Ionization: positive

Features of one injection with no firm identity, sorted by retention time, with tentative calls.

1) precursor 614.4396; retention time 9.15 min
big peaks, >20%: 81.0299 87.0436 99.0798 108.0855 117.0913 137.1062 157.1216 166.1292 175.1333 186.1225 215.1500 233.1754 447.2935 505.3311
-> By mass alone: 137.1062 C8H13N2+, 117.0913 C6H13O2+, 87.0436 C4H7O2+. No confident formula. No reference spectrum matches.

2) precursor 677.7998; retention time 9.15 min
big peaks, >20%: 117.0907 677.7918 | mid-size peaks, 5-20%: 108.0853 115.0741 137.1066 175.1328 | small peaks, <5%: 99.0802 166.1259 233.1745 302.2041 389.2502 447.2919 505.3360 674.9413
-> By mass alone: 137.1066 C8H13N2+, 117.0907 C6H13O2+, 99.0802 C6H11O+. No confident formula. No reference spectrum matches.

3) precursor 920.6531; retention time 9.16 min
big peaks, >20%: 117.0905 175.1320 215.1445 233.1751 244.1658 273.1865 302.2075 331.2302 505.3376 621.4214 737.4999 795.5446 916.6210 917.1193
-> By mass alone: 117.0905 C6H13O2+. No confident formula. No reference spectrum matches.

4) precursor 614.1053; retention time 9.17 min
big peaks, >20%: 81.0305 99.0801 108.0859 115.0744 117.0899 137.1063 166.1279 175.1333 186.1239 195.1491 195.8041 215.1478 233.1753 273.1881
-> By mass alone: 137.1063 C8H13N2+, 99.0801 C6H11O+. No confident formula. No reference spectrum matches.

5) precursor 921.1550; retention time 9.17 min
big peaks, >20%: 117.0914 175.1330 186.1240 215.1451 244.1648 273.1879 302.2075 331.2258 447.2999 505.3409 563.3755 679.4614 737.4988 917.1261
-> By mass alone: 117.0914 C6H13O2+. No confident formula. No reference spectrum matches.

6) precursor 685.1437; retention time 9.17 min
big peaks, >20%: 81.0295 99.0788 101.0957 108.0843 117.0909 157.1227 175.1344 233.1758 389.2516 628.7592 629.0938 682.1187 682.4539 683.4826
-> By mass alone: 117.0909 C6H13O2+, 101.0957 C6H13O+. No confident formula. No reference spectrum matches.

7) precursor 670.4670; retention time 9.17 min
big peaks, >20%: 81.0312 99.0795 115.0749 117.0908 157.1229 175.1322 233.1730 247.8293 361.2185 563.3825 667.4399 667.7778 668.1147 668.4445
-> By mass alone: 117.0908 C6H13O2+, 115.0749 C6H11O2+. No confident formula. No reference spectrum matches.

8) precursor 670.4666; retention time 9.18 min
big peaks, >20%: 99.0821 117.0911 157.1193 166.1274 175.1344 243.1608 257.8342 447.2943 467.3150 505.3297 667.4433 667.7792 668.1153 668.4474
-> By mass alone: 117.0911 C6H13O2+. No confident formula. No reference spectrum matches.
